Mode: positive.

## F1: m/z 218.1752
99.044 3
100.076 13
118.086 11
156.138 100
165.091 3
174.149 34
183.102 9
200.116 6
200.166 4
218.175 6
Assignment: Likely formula C11H23NO3 ([M+H]+, ion C11H24NO3+). Confidence 0.77. tR 8.7 min.
Fragment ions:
- 100.076: C5H10NO+
- 118.086: C5H12NO2+
- 156.138: C9H18NO+ (C2H6O2 lost)
- 174.149: C9H20NO2+ (C2H4O lost)
- 218.175: C11H24NO3+ (precursor)

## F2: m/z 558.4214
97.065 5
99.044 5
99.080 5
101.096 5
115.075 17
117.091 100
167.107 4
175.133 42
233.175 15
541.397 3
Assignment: Likely PPG (9), CC(O)COC(C)COC(C)COC(C)COC(C)COC(C)COC(C)COC(C)COC(C)CO (C27H56O10, [M+NH4]+). Confidence 0.81. tR 8.6 min.
Chance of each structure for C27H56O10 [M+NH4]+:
- PPG (9), CC(O)COC(C)COC(C)COC(C)COC(C)COC(C)COC(C)COC(C)COC(C)CO: 0.81
- none of these: 0.19
Fragment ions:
- 97.065: C6H9O+
- 99.044: C5H7O2+
- 99.080: C6H11O+
- 101.096: C6H13O+
- 115.075: C6H11O2+
- 117.091: C6H13O2+
- 175.133: C9H19O3+
- 233.175: C12H25O4+

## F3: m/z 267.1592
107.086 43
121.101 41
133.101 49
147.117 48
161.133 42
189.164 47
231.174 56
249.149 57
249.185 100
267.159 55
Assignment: The ion is C15H23O4+. Confidence 1.00. tR 8.5 min.
Fragment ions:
- 107.086: C8H11+
- 147.117: C11H15+
- 161.133: C12H17+
- 189.164: C14H21+ (CH2O4 lost)
- 249.149: C15H21O3+ (H2O lost)
- 267.159: C15H23O4+ (precursor)

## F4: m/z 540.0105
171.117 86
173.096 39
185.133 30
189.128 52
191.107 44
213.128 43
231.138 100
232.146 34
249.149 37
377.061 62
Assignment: Fragments with one fitting formula: 171.117 C13H15+. tR 8.8 min.

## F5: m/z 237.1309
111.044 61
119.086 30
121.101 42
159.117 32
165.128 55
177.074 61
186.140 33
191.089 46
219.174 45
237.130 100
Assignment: Likely formula C14H20OS ([M+H]+, ion C14H21OS+). Confidence 0.71. tR 8.8 min.
Fragment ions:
- 119.086: C9H11+
- 159.117: C12H15+ (C2H6OS lost)
- 165.128: C11H17O+ (C3H4S lost)
- 177.074: C11H13S+ (C3H8O lost)
- 186.140: C14H18+•
- 191.089: C12H15S+ (C2H6O lost)
- 237.130: C14H21OS+ (precursor)

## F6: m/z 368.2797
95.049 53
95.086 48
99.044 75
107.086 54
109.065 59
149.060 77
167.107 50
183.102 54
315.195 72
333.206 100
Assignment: Likely formula C21H34O4 ([M+NH4]+, ion C21H38NO4+). Confidence 0.72. tR 8.5 min.
Fragment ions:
- 95.049: C6H7O+
- 95.086: C7H11+
- 99.044: C5H7O2+
- 107.086: C8H11+
- 109.065: C7H9O+
- 149.060: C9H9O2+
- 167.107: C10H15O2+
- 183.102: C10H15O3+

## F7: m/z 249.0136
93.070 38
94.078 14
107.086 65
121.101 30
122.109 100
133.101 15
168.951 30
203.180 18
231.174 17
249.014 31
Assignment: Unknown. tR 8.8 min.

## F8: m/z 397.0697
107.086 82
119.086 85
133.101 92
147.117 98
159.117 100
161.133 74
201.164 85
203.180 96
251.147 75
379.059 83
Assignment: Neutral losses: H2O to 379.059. Fragments with one fitting formula: 161.133 C12H17+, 159.117 C12H15+, 147.117 C11H15+, 119.086 C9H11+, 107.086 C8H11+. tR 8.6 min.

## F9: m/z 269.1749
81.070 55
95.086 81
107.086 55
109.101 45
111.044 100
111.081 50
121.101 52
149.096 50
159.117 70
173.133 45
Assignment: The ion is C15H25O4+. This scan alone may not settle the call. Confidence 0.97. tR 8.8 min.
Fragment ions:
- 81.070: C6H9+
- 95.086: C7H11+
- 107.086: C8H11+
- 109.101: C8H13+
- 111.044: C6H7O2+
- 111.081: C7H11O+
- 149.096: C10H13O+
- 159.117: C12H15+
- 173.133: C13H17+ (C2H8O4 lost)

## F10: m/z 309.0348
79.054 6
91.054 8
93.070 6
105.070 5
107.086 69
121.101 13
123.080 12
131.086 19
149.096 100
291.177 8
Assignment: Fragments with one fitting formula: 107.086 C8H11+, 93.070 C7H9+, 91.054 C7H7+, 79.054 C6H7+. Tentative formulas, best first: C12H14BrN4O+, score 0.23; C15H14ClO3S+, score 0.18. tR 8.8 min.

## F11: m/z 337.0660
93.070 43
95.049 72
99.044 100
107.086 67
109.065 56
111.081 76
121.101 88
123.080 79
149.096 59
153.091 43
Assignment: Fragments with one fitting formula: 111.081 C7H11O+, 109.065 C7H9O+, 107.086 C8H11+, 99.044 C5H7O2+, 95.049 C6H7O+, 93.070 C7H9+. tR 8.7 min.

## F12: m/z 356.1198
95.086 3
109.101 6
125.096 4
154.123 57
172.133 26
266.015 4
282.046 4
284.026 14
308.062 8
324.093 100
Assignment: Neutral losses: CH4O to 324.093. Fragments with one fitting formula: 172.133 C9H18NO2+, 154.123 C9H16NO+, 109.101 C8H13+. Tentative formulas, best first: C13H26NO6S2+, score 0.15. tR 8.7 min.

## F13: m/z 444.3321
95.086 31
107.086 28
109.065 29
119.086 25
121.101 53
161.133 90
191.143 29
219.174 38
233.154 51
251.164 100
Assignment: Likely formula C24H42O6 ([M+NH4]+, ion C24H46NO6+). Confidence 0.92. tR 8.7 min.
Fragment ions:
- 95.086: C7H11+
- 107.086: C8H11+
- 109.065: C7H9O+
- 119.086: C9H11+
- 161.133: C12H17+
- 191.143: C13H19O+
- 219.174: C15H23O+
- 233.154: C15H21O2+

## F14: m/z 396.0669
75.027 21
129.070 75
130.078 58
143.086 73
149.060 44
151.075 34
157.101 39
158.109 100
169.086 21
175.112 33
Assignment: Fragments with one fitting formula: 169.086 C9H13O3+, 157.101 C12H13+, 151.075 C9H11O2+, 143.086 C11H11+, 129.070 C10H9+. Tentative formulas, best first: C18H19ClNO5S+, score 0.27. tR 8.7 min.

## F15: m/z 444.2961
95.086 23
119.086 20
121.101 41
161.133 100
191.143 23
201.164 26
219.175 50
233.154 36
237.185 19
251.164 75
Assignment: Likely formula C23H38O7 ([M+NH4]+, ion C23H42NO7+). Confidence 0.82. tR 8.7 min.
Fragment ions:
- 95.086: C7H11+
- 119.086: C9H11+
- 161.133: C12H17+
- 191.143: C13H19O+
- 201.164: C15H21+
- 219.175: C15H23O+
- 233.154: C15H21O2+
- 237.185: C15H25O2+
- 251.164: C15H23O3+

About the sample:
Source given for the study: environmental samples
MS platform: Q Exactive
Study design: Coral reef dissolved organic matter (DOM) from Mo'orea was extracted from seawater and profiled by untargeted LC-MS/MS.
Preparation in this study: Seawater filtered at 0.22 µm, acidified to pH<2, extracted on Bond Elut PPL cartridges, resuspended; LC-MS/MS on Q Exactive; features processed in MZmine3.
Method: Q Exactive LC-MS/MS, PPL extract
Material: seawater DOM (PPL extract)
Setting: coral reef, Mo'orea
Title: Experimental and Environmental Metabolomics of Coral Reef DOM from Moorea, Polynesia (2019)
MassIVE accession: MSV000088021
